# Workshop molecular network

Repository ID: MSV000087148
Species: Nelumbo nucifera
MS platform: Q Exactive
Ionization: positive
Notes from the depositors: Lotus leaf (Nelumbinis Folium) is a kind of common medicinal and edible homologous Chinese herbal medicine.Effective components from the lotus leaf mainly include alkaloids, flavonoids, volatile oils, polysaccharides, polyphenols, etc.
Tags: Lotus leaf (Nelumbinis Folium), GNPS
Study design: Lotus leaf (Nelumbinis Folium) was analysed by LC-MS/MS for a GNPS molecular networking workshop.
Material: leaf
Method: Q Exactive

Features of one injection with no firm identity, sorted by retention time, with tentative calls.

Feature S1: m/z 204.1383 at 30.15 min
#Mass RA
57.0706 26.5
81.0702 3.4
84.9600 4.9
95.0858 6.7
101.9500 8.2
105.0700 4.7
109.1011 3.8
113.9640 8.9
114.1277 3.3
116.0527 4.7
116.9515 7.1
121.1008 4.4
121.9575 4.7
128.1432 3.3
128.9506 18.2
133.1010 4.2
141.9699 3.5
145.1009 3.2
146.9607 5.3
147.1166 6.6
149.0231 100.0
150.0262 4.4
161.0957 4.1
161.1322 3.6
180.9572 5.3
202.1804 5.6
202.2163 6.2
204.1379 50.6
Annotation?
Ion formula probably C13H18NO+. This spectrum alone may not be enough to confirm it. Some main peaks are unassigned, so the spectrum may be mixed.

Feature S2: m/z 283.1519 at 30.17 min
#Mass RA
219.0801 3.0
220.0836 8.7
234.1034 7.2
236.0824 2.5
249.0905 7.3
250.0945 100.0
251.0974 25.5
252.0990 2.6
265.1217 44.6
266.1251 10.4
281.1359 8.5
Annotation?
Probably not a sample metabolite as such: calcium adduct ion, CaC13H27N2S+. Estimated probability 0.63.

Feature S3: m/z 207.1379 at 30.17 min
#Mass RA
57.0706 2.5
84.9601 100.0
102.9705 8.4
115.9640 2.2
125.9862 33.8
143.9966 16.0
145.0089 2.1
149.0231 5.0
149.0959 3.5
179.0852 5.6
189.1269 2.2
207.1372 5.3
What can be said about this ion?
Ion formula probably C13H19O2+. This spectrum alone may not be enough to confirm it. Some main peaks are unassigned, so the spectrum may be mixed.

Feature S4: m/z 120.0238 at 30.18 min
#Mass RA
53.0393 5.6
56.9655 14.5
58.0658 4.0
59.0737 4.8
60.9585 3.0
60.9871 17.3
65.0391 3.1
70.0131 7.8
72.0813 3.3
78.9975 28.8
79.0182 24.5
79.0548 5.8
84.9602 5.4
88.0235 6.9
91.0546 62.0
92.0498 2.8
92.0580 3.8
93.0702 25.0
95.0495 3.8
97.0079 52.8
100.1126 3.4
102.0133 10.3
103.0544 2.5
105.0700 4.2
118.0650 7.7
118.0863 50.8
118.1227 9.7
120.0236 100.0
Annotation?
Precursor loses H2O to 102.0133. No confident formula. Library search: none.

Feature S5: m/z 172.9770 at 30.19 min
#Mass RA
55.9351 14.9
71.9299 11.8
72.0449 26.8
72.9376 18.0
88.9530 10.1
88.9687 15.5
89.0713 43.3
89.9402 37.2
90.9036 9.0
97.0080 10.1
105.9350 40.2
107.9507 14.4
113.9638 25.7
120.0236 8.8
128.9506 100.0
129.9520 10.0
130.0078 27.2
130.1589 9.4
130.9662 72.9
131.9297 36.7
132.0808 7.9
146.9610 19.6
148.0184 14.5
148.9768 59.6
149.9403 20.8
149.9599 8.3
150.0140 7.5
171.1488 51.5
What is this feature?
Reads as inorganic or metal-containing ion. Estimated probability 0.80.

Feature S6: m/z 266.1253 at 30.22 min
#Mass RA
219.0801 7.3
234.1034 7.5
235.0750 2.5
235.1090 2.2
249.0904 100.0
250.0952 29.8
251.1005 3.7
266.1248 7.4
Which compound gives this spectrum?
Composition C18H17O2+; not identified further. The selected precursor is its M+1 isotope peak. Estimated probability 0.92.

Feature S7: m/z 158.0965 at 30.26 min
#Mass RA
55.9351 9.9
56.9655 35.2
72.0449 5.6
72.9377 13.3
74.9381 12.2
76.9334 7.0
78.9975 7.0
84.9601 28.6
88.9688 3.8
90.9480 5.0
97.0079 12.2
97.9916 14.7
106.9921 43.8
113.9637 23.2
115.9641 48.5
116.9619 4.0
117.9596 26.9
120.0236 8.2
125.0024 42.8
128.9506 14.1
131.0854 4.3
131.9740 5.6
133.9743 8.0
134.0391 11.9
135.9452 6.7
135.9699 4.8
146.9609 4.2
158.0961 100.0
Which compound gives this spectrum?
Low-mass fragments fit 131.0854 C10H11+. No confident formula. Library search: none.

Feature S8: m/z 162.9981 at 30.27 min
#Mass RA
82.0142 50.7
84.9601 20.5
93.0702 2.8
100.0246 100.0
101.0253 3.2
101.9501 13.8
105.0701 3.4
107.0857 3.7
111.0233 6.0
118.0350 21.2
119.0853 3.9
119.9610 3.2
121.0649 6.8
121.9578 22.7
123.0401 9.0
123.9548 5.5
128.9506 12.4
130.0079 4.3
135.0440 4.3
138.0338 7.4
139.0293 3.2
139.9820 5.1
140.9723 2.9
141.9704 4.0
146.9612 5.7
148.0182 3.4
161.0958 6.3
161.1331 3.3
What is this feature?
No confident formula. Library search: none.

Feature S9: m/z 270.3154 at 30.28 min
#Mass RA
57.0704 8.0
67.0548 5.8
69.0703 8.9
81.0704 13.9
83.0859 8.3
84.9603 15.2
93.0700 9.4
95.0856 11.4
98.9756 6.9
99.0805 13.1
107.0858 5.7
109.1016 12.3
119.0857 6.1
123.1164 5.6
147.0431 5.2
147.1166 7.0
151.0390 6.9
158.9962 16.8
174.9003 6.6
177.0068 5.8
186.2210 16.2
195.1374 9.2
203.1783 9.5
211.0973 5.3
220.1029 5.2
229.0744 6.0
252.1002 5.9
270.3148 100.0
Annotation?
Ion formula probably C18H40N+.

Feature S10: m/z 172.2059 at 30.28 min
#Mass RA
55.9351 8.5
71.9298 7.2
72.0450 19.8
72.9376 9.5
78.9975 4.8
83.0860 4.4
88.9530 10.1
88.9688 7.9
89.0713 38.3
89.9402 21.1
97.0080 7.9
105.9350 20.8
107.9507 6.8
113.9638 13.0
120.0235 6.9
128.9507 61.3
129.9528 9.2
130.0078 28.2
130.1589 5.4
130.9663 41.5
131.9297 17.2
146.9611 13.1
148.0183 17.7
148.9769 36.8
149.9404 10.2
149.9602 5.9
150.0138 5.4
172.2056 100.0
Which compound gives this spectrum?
Ion formula probably C11H26N+. Some main peaks are unassigned, so the spectrum may be mixed.

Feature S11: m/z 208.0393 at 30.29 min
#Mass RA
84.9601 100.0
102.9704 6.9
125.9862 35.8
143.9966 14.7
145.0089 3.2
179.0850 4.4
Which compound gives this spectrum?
Reads as inorganic or metal-containing ion. Estimated probability 0.80.

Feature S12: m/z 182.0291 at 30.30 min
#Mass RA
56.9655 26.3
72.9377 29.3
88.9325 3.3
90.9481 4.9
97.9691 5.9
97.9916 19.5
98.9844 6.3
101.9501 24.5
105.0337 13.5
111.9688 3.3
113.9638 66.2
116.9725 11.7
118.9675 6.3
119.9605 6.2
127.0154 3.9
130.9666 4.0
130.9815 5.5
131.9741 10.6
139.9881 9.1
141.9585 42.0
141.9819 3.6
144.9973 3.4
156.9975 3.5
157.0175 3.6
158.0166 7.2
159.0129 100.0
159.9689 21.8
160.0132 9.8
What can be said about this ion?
Reads as inorganic or metal-containing ion. Estimated probability 0.80.

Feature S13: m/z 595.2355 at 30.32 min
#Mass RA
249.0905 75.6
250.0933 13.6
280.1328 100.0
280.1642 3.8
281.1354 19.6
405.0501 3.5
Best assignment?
No confident formula. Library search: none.

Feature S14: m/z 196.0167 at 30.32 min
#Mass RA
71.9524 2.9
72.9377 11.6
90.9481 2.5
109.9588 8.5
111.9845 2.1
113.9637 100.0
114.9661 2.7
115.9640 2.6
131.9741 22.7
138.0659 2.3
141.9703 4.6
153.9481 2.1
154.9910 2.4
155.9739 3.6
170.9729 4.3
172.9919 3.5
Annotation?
Reads as inorganic or metal-containing ion. Estimated probability 0.80.

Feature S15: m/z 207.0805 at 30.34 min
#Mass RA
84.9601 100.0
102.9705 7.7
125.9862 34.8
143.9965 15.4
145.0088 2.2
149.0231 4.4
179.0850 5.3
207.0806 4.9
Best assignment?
Probably not a sample metabolite as such: calcium adduct ion, CaC9H15N2O+. Estimated probability 0.68.

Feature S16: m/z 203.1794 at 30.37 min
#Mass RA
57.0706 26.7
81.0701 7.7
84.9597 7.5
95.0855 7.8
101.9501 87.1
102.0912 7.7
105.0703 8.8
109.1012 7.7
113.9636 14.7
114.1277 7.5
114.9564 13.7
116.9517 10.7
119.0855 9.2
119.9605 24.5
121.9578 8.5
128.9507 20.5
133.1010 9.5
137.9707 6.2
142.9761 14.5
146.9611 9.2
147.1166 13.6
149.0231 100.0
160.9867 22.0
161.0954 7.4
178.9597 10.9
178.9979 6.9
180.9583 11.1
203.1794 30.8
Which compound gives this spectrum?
Precursor loses C4H8 to 147.1166. Ion formula probably C15H23+. Some main peaks are unassigned, so the spectrum may be mixed.

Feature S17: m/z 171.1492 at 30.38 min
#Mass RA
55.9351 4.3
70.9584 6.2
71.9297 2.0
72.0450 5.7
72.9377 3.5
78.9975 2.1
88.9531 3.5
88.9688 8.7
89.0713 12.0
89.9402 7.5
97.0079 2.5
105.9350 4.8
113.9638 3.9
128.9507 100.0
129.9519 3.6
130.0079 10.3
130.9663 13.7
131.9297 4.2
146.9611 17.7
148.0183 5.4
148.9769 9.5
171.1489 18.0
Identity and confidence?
Ion formula probably C9H19N2O+. This spectrum alone may not be enough to confirm it. Some main peaks are unassigned, so the spectrum may be mixed.

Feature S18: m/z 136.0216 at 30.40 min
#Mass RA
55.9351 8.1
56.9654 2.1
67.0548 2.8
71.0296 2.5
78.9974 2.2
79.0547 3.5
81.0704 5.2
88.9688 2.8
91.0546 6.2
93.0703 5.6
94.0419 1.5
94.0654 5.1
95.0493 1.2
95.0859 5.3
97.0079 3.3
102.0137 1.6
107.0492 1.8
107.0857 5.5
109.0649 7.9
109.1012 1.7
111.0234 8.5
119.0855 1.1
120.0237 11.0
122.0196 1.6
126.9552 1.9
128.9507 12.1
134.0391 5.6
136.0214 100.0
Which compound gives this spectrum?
No confident formula. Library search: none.

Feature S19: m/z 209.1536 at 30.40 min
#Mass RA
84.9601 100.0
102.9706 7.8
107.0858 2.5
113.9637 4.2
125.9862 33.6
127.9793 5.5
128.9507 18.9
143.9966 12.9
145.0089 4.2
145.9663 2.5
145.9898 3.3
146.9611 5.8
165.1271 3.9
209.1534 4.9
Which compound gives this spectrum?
Composition C13H21O2+; not identified further. This scan alone may not settle the call. Some main peaks are unassigned, so the spectrum may be mixed.
